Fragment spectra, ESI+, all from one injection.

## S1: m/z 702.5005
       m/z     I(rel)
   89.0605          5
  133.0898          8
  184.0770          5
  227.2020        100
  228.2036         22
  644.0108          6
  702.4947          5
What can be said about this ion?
Likely CCCCCCCCCCCC(=O)OCCOCCOCCOCCOCCOCCOCCOCCOCCOCCOCCO or a close isomer (C34H68O13, [M+NH4]+). Likely class: Fatty Acyls. Eluted at 450 s.
Assigned peaks: 89.0605: C4H9O2+; 184.0770: C12H10NO+; 227.2020: C14H27O2+
Structure candidates for C34H68O13 [M+NH4]+, most likely first: CCCCCCCCCCCC(=O)OCCOCCOCCOCCOCCOCCOCCOCCOCCOCCOCCO, p=0.74; none of these, p=0.26

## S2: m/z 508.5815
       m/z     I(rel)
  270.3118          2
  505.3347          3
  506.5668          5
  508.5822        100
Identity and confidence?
The ion is C35H74N+. Eluted at 756 s.

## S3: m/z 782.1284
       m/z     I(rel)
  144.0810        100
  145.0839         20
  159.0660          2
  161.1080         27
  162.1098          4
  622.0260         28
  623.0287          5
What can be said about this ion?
Fragments with one fitting formula: 161.1080 C10H13N2+, 144.0810 C10H10N+. Eluted at 77 s.

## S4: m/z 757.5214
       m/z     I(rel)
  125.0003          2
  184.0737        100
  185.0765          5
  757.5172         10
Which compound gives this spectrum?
The ion is C41H75NO9P+. Likely class: Glycerophospholipids. The selected precursor is its M+1 isotope peak. Eluted at 595 s.

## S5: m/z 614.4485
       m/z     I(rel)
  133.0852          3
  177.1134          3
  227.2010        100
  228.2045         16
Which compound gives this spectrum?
Likely CCCCCCCCCCCC(=O)OCCOCCOCCOCCOCCOCCOCCOCCOCCO or a close isomer (C30H60O11, [M+NH4]+). Likely class: Fatty Acyls. Eluted at 450 s.
Assigned peaks: 227.2010: C14H27O2+
Structure candidates for C30H60O11 [M+NH4]+, most likely first: CCCCCCCCCCCC(=O)OCCOCCOCCOCCOCCOCCOCCOCCOCCO, p=0.72; none of these, p=0.28

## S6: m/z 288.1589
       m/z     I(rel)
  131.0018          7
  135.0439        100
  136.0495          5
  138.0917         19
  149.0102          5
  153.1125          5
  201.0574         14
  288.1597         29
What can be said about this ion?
Best ion formula, uncertain: C17H22NO3+. A better scan would help confirm this. Eluted at 358 s.
Assigned peaks: 135.0439: C8H7O2+; 138.0917: C8H12NO+; 288.1597: precursor

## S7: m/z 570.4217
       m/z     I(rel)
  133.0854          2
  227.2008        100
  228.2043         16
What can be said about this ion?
Likely CCCCCCCCCCCC(=O)OCCOCCOCCOCCOCCOCCOCCOCCO or a close isomer (C28H56O10, [M+NH4]+). Likely class: Fatty Acyls. Eluted at 451 s.
Assigned peaks: 227.2008: C14H27O2+
Structure candidates for C28H56O10 [M+NH4]+, most likely first: CCCCCCCCCCCC(=O)OCCOCCOCCOCCOCCOCCOCCOCCO, p=0.76; none of these, p=0.24

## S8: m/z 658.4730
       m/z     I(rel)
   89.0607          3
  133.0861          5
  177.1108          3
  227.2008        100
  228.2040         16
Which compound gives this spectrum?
Likely CCCCCCCCCCCC(=O)OCCOCCOCCOCCOCCOCCOCCOCCOCCOCCO or a close isomer (C32H64O12, [M+NH4]+). Likely class: Fatty Acyls. Eluted at 449 s.
Assigned peaks: 133.0861: C6H13O3+; 227.2008: C14H27O2+
Structure candidates for C32H64O12 [M+NH4]+, most likely first: CCCCCCCCCCCC(=O)OCCOCCOCCOCCOCCOCCOCCOCCOCCOCCO, p=0.75; none of these, p=0.25

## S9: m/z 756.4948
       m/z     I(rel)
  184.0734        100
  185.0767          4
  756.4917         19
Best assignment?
A weak lead: PC 36:8, C44H72NO8P, [M+H-H2O]+. A better scan would help confirm this. Eluted at 618 s.
Assigned peaks: 184.0734: C5H15NO4P+; 756.4917: precursor

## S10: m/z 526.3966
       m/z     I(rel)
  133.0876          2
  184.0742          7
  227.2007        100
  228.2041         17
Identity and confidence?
Likely CCCCCCCCCCCC(=O)OCCOCCOCCOCCOCCOCCOCCO or a close isomer (C26H52O9, [M+NH4]+). Likely class: Fatty Acyls. Eluted at 451 s.
Assigned peaks: 227.2007: C14H27O2+
Structure candidates for C26H52O9 [M+NH4]+, most likely first: CCCCCCCCCCCC(=O)OCCOCCOCCOCCOCCOCCOCCO, p=0.73; none of these, p=0.27

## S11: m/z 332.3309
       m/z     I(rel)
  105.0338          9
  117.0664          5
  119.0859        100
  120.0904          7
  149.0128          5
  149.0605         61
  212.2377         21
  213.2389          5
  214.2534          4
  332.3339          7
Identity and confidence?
Likely dodecyl-[(4-ethylphenyl)methyl]-dimethylazanium, CCCCCCCCCCCC[N+](C)(C)Cc1ccc(CC)cc1 or a close isomer (C23H42N, [M]+). Likely class: Benzene and substituted derivatives. Eluted at 446 s.
Assigned peaks: 119.0859: C9H11+; 212.2377: C14H30N+; 214.2534: C14H32N+; 332.3339: precursor
Structure candidates for C23H42N [M]+, most likely first: dodecyl-[(4-ethylphenyl)methyl]-dimethylazanium, CCCCCCCCCCCC[N+](C)(C)Cc1ccc(CC)cc1, p=0.75; none of these, p=0.25

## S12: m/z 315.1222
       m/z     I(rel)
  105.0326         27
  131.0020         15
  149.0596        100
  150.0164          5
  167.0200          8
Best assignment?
[M+H]+ of C18H18O5, probably Diethylene glycol dibenzoate, O=C(OCCOCCOC(=O)c1ccccc1)c1ccccc1. A better scan would help confirm this. Eluted at 320 s.
Assigned peaks: 149.0596: C9H9O2+
Structure candidates for C18H18O5 [M+H]+, most likely first: Diethylene glycol dibenzoate, O=C(OCCOCCOC(=O)c1ccccc1)c1ccccc1, p=0.76; none of these, p=0.24

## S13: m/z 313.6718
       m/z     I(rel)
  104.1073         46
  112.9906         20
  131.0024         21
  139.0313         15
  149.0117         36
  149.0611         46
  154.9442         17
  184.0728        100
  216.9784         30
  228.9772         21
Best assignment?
Fragments with one fitting formula: 104.1073 C5H14NO+. Commonly read as 104.1073 (choline), though other structures fit. Eluted at 422 s.

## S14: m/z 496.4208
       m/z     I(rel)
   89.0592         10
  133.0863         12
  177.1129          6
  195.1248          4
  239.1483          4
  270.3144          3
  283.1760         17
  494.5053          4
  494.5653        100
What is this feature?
C26H58NO7+; most likely C26H54O7 as [M+NH4]+. No structure assigned. Much of the strong signal is not assigned to this ion. Eluted at 512 s.

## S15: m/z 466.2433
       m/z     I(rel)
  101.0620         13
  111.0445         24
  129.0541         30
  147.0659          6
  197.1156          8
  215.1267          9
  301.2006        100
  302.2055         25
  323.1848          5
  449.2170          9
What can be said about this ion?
Best ion formula, uncertain: C24H36NO8+. Another ion of the same compound would help confirm this. Eluted at 429 s.

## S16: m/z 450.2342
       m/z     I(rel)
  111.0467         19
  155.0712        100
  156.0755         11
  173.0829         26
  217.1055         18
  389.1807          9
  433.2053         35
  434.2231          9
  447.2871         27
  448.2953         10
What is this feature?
Best ion formula, uncertain: C20H36NO10+. Another ion of the same compound would help confirm this. Eluted at 307 s.

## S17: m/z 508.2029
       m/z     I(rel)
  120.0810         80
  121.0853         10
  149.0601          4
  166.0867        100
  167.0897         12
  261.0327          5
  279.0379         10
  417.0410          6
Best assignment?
Best ion formula, uncertain: C21H34NO13+. Another ion of the same compound would help confirm this. Eluted at 30 s.
Assigned peaks: 120.0810: C8H10N+; 149.0601: C9H9O2+; 166.0867: C9H12NO2+

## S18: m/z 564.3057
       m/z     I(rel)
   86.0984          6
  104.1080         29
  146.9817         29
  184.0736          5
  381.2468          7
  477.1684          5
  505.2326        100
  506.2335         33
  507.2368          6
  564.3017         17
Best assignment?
The ion is C28H48NNaO7P+. Eluted at 394 s.

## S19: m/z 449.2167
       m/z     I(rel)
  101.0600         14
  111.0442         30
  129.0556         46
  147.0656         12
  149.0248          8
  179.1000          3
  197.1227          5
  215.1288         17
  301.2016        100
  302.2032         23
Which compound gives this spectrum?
Best ion formula, uncertain: C24H33O8+. A better scan would help confirm this. Eluted at 428 s.
Assigned peaks: 101.0600: C5H9O2+; 111.0442: C6H7O2+; 129.0556: C6H9O3+; 147.0656: C6H11O4+; 149.0248: C8H5O3+; 215.1288: C11H19O4+; 301.2016: C16H29O5+

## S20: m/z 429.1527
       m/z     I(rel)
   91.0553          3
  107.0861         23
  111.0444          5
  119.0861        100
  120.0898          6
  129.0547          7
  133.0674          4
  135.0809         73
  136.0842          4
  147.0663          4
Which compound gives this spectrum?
Fragments with one fitting formula: 135.0809 C9H11O+, 119.0861 C9H11+, 107.0861 C8H11+. Eluted at 378 s.

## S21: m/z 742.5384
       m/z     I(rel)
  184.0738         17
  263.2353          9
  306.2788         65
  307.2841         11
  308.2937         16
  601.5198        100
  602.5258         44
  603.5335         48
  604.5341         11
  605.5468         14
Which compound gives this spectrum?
The ion is C41H77NO8P+. A better scan would help confirm this. Eluted at 576 s.

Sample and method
Source given for the study: food metagenome
Mass spectrometer: maXis
Material: Crab_cooked_NS_as_to_cooking_method
Setting: solid material, frozen
Method: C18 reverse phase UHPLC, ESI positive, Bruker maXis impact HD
Extract: ethanol-water (19:1)
Study: GFOP - Food - Beverage - Data set 1
